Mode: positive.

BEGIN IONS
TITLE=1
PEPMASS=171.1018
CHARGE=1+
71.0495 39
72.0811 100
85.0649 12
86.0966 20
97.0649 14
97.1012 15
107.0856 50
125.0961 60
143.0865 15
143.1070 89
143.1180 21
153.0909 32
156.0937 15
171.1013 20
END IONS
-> Precursor loses H2O to 153.0909, CO to 143.1070, CH2O2 to 125.0961, CH2O2 + H2O to 107.0856. Fragments with one fitting formula: 143.1070 C8H15O2+, 125.0961 C8H13O+, 107.0856 C8H11+, 97.1012 C7H13+, 97.0649 C6H9O+, 85.0649 C5H9O+, 71.0495 C4H7O+. tR 2.2 min.

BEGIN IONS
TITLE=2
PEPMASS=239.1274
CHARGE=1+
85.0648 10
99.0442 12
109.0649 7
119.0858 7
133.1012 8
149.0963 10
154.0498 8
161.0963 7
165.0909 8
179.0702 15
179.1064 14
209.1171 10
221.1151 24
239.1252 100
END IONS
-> Precursor loses CH2O to 209.1171, C2H4O2 to 179.1064. Fragments with one fitting formula: 149.0963 C10H13O+, 119.0858 C9H11+, 109.0649 C7H9O+, 99.0442 C5H7O2+, 85.0648 C5H9O+. tR 2.1 min.

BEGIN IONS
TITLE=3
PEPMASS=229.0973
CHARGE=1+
70.0641 4
86.0951 7
95.0477 5
99.0427 6
116.0705 6
170.1535 4
182.0840 32 C12H10N2+•
183.0912 7 C12H11N2+ (loss of CH2O2)
187.1115 3
201.0666 4
201.1260 3
211.0866 100 C13H11N2O+ (loss of H2O)
211.1510 6
229.0977 71 C13H13N2O2+ precursor
END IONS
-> Ion C13H13N2O2+, likely [M+H]+ of C13H12N2O2; structure open. This scan alone may not settle the call. tR 2.3 min.

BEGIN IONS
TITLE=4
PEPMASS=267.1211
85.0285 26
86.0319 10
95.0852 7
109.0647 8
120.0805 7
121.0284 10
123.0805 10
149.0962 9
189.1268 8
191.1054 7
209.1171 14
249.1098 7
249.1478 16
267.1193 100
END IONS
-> Precursor loses H2O to 249.1098. Fragments with one fitting formula: 149.0962 C10H13O+, 123.0805 C8H11O+, 120.0805 C8H10N+, 109.0647 C7H9O+, 95.0852 C7H11+, 85.0285 C4H5O2+. tR 2.1 min.

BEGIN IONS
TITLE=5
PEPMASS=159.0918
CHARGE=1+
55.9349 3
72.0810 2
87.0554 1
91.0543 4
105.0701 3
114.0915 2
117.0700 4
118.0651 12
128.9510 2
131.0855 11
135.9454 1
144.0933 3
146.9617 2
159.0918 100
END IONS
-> The ion is C10H11N2+. tR 2.1 min.

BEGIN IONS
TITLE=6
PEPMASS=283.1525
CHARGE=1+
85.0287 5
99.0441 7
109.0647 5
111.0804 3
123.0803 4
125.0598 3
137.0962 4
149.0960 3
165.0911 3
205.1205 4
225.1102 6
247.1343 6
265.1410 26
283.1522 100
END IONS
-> Precursor loses H2O to 265.1410. Fragments with one fitting formula: 165.0911 C10H13O2+, 149.0960 C10H13O+, 137.0962 C9H13O+, 125.0598 C7H9O2+, 123.0803 C8H11O+, 111.0804 C7H11O+, 109.0647 C7H9O+, 99.0441 C5H7O2+, 85.0287 C4H5O2+. tR 2.4 min.

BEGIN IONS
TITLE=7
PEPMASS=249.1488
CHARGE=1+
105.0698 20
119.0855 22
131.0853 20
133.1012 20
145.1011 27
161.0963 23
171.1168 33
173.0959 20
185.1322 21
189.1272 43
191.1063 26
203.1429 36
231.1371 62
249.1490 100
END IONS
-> Precursor loses H2O to 231.1371, CH2O2 to 203.1429, C2H4O2 to 189.1272, CH2O2 + H2O to 185.1322. Fragments with one fitting formula: 171.1168 C13H15+, 119.0855 C9H11+, 105.0698 C8H9+. tR 2.5 min.

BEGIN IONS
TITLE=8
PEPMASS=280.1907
60.0813 13 C3H10N+
85.0286 100 C4H5O2+ (loss of C12H21NO)
86.0965 5 C5H12N+ (loss of C11H14O3)
91.0543 7 C7H7+ (loss of C9H19NO3)
120.0808 41 C8H10N+ (loss of C8H16O3)
121.0842 39
144.1021 6 C7H14NO2+ (loss of C9H12O)
204.0436 3
205.0468 4
221.0812 8
244.1699 4
262.1448 6
262.1807 5 C16H24NO2+ (loss of H2O)
280.1909 26 C16H26NO3+ precursor
END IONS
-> Ion C16H26NO3+, likely [M+H]+ of C16H25NO3; structure open. tR 2.5 min.

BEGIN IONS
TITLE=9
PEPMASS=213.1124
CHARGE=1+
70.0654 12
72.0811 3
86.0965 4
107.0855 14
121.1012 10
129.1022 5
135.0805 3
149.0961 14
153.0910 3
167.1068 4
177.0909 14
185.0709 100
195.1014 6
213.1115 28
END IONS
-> Precursor loses 2 H2O to 177.0909, CH2O2 + H2O to 149.0961. Fragments with one fitting formula: 149.0961 C10H13O+, 107.0855 C8H11+, 70.0654 C4H8N+. tR 2.4 min.

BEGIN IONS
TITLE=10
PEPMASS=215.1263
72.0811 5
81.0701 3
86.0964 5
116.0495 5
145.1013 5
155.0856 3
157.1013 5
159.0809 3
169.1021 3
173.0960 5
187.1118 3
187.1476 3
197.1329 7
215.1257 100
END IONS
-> Fragments with one fitting formula: 86.0964 C5H12N+, 81.0701 C6H9+, 72.0811 C4H10N+. tR 2.2 min.

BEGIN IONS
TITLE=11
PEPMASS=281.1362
60.0813 13
61.0846 3
85.0286 100 C4H5O2+ (loss of C9H17NaO3)
86.0319 33
91.0543 5 C7H7+ (loss of C6H15NaO5)
92.0575 3
108.0444 3
124.0869 6
158.0066 3
182.0790 4
206.0390 10
221.0805 3
222.0844 9
281.1356 33 C13H22NaO5+ precursor
END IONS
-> Ion C13H22NaO5+, likely [M+Na]+ of C13H22O5; structure open. Another ion of the same compound would help confirm this. tR 2.4 min.

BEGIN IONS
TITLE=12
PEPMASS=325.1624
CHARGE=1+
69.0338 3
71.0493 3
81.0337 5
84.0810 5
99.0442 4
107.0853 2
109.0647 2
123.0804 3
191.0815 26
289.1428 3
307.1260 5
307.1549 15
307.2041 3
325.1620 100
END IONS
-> Fragments with one fitting formula: 123.0804 C8H11O+, 109.0647 C7H9O+, 107.0853 C8H11+, 99.0442 C5H7O2+, 84.0810 C5H10N+, 81.0337 C5H5O+, 71.0493 C4H7O+, 69.0338 C4H5O+. tR 2.5 min.

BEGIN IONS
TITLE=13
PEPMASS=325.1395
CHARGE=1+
69.0338 11 C4H5O+
70.0654 3
71.0495 8 C4H7O+
81.0338 14 C5H5O+
84.0809 20 C5H10N+
85.0649 4 C5H9O+
99.0442 12 C5H7O2+
123.0806 4
175.0864 5 C10H11N2O+ (loss of C5H10O5)
191.0815 100 C10H11N2O2+ (*n1c(=O)c(=O)[nH]c2cc(C)c(C)cc21)
279.1702 4
307.1244 26
307.1550 9
307.2040 6
END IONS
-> Likely Quinoxalinedione + 2Methyl +, Cc1cc2[nH]c(=O)c(=O)n(CC(O)C(O)C(O)CO)c2cc1C (C15H20N2O6, [M+H]+). tR 2.5 min.
Ranked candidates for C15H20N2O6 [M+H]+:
- Quinoxalinedione + 2Methyl +, Cc1cc2[nH]c(=O)c(=O)n(CC(O)C(O)C(O)CO)c2cc1C 0.72
- other 0.28

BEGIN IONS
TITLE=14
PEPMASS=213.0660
70.0655 13
72.0811 4
86.0966 6
107.0856 11
116.0708 3
121.1012 9
129.1023 5
149.0962 10
153.0911 3
167.1066 5
177.0911 12
185.0711 93 C11H9N2O+ (loss of CO)
195.1016 6
213.0661 100 C12H9N2O2+ precursor
END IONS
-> Ion C12H9N2O2+, likely [M+H]+ of C12H8N2O2; structure open. The call may need more than this one scan. tR 2.3 min.
Ranked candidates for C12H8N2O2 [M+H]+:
- 9H-pyrido[3,4-b]indole-3-carboxylic acid, O=C(O)c1cc2c(cn1)[nH]c1ccccc12 0.25
- 9H-Pyrido[3,4-b]indole-1-carboxylic acid, O=C(O)c1nccc2c1[nH]c1ccccc12 0.03
- other 0.72

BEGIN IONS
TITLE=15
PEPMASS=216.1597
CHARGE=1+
70.0655 13 C4H8N+ (loss of C7H14O3)
81.0700 9 C6H9+ (loss of C5H13NO3)
98.0600 11 C5H8NO+ (loss of C6H14O2)
121.1013 8
135.1168 11
152.1435 9 C10H18N+ (loss of CH2O2 + H2O)
154.1227 18 C9H16NO+ (loss of C2H6O2)
162.1280 9 C11H16N+ (loss of 3 H2O)
170.0604 10
172.1333 33 C9H18NO2+ (loss of C2H4O)
180.1383 58 C11H18NO+ (loss of 2 H2O)
188.0707 36
198.1489 100 C11H20NO2+ (loss of H2O)
216.1596 79 C11H22NO3+ precursor
END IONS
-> Ion C11H22NO3+, likely [M+H]+ of C11H21NO3; structure open. tR 2.1 min.

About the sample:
Source given for the study: environmental samples
Instrument: Q Exactive
Study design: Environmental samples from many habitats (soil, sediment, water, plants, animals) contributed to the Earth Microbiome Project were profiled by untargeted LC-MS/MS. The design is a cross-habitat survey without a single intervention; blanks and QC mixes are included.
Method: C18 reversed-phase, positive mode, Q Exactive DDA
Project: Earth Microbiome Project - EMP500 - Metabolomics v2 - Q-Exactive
